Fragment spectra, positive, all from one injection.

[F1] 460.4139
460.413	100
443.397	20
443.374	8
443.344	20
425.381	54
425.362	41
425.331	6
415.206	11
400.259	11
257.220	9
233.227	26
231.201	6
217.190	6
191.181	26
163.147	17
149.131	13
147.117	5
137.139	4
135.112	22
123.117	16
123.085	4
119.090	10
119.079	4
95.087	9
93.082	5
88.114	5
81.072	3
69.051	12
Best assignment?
Ion formula probably C30H54NO2+. Eluted at 4.5 min.

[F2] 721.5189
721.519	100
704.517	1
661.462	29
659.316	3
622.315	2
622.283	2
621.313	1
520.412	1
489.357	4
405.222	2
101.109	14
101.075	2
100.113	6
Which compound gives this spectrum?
Fragments with one fitting formula: 101.109 C5H13N2+, 100.113 C6H14N+. No confident formula. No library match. Eluted at 4.9 min.

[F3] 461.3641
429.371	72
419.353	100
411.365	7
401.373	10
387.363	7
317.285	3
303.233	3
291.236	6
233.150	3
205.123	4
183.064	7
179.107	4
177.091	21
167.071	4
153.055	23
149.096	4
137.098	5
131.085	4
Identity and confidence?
Ion formula probably C29H49O4+. This scan alone may not settle the call. Eluted at 5.0 min.
Annotated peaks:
- 419.353 C27H47O3+
- 387.363 C27H47O+
- 183.064 C9H11O4+
- 177.091 C11H13O2+
- 167.071 C9H11O3+
- 153.055 C8H9O3+
- 149.096 C10H13O+
Ranked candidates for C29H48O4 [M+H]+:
- Lexacalcitol, C=C1C(=CC=C2CCCC3(C)C2CCC3C(C)OCCCC(O)(CC)CC)CC(O)CC1O: 0.12
- none of these: 0.88

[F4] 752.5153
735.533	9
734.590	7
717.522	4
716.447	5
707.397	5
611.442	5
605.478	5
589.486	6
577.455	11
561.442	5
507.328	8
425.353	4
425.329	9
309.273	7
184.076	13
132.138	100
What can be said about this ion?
Fragments with one fitting formula: 132.138 C7H18NO+. Formula candidates: C42H75NO8P+ (score 0.12, explains 76%). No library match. Eluted at 5.0 min.

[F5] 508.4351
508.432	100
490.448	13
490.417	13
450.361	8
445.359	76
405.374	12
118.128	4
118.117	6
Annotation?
Formula candidates: C31H58NO4+ (score 0.31, explains 56%). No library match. Eluted at 5.2 min.

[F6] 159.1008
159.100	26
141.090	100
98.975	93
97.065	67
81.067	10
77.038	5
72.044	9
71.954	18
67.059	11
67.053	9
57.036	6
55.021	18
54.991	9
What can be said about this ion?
Ion formula probably C8H15O3+. The call may need more than this one scan. Eluted at 5.2 min.

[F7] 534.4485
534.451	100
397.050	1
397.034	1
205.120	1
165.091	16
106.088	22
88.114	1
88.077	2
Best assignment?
Formula candidates: C33H60NO4+ (score 0.63, explains 63%). If C33H60NO4+: assigned ions: 165.091 C10H13O2+, 106.088 C4H12NO2+. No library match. Eluted at 5.2 min.

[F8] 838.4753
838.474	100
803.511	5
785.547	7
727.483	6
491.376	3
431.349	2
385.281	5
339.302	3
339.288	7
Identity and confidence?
Ion formula probably C48H69KN3O7+. This ion alone may not settle the call. Eluted at 5.2 min.
Annotated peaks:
- 838.474 C48H69KN3O7+ (precursor)
- 431.349 C23H47N2O5+
- 385.281 C19H42KN2O3+
- 339.302 C20H39N2O2+
- 339.288 C21H39O3+

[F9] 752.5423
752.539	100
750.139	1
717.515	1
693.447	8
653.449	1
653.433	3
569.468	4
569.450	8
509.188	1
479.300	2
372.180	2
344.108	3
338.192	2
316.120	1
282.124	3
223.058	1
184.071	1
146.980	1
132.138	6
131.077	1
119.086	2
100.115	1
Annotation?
Fragments with one fitting formula: 132.138 C7H18NO+, 119.086 C9H11+. No confident formula. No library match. Eluted at 5.3 min.

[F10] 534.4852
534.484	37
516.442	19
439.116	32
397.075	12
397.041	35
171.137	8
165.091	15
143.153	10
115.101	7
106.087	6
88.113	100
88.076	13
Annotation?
Fragments with one fitting formula: 106.087 C4H12NO2+, 88.113 C5H14N+, 88.076 C4H10NO+. No confident formula. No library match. Eluted at 5.4 min.

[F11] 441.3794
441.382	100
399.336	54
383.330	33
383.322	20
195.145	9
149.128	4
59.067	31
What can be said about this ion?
Neutral losses: C3H6 to 399.336. Fragments with one fitting formula: 149.128 C6H17N2O2+. No confident formula. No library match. Eluted at 5.5 min.

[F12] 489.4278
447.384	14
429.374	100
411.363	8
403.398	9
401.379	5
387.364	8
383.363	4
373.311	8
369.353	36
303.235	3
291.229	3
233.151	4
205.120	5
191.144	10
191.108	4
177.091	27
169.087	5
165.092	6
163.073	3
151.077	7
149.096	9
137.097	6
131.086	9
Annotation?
Neutral losses: C3H6 to 447.384. Formula candidates: C32H57O3+ (score 0.76, explains 87%). If right, neutral C32H56O3, [M+H]+. If C32H57O3+: main product ions: 447.384 C29H51O3+, 429.374 C29H49O2+, 411.363 C29H47O+, 403.398 C28H51O+, 401.379 C28H49O+, 387.364 C27H47O+, 373.311 C25H41O2+, 369.353 C27H45+, 191.144 C13H19O+, 177.091 C11H13O2+, 169.087 C9H13O3+, 165.092 C10H13O2+, 149.096 C10H13O+, 137.097 C9H13O+, 131.086 C10H11+. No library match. Eluted at 5.9 min.

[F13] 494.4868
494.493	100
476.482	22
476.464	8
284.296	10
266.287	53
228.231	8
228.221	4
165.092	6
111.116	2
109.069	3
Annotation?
Ion formula probably C32H64NO2+. This scan alone may not settle the call. Eluted at 6.3 min.
Annotated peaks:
- 494.493 C32H64NO2+ (precursor)
- 476.482 C32H62NO+
- 284.296 C18H38NO+
- 266.287 C18H36N+
- 228.231 C14H30NO+
Ranked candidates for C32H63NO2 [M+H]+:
- CCCCCCCCCCCCCC=CC(O)C(C)NC(=O)CCCCCCCCCCCCC (in silico): 0.08
- N-[(E,2R)-1-hydroxyoctadec-4-en-2-yl]tetradecanamide, CCCCCCCCCCCCCC=CCC(CO)NC(=O)CCCCCCCCCCCCC: 0.04
- none of these: 0.88

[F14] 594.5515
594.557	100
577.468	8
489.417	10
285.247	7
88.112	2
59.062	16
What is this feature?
Fragments with one fitting formula: 88.112 C5H14N+, 59.062 C2H7N2+. No confident formula. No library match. Eluted at 6.3 min.

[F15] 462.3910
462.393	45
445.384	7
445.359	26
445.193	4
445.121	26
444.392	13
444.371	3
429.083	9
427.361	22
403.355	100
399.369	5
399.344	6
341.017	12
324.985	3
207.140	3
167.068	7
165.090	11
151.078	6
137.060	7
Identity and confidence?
Ion formula probably C29H52NO3+. This ion alone may not settle the call. Eluted at 6.4 min.
Annotated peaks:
- 462.393 C29H52NO3+ (precursor)
- 427.361 C29H47O2+
- 403.355 C27H47O2+
- 165.090 C10H13O2+
- 137.060 C8H9O2+

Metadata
Source: Homo sapiens
Sample: time: 7 days; material: white adipose tissue; method: positive ion mode; dose: 1 uM
Project: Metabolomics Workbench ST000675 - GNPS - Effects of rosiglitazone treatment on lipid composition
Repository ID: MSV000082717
